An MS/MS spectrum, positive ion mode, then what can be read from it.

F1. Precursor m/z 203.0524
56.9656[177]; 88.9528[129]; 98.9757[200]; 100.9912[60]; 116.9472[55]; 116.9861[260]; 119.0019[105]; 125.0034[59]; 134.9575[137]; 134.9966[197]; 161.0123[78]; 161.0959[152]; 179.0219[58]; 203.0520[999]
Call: Reads as calcium adduct ion (CaC6H15N2OS+). Estimated probability 0.55. Eluted at 1.9 min.

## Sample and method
Organism or sample type: Homo sapiens
Study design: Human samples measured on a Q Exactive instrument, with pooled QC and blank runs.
Method: Q Exactive
Data set: data grenoble-08-06-2020-blabla
Tags: chu
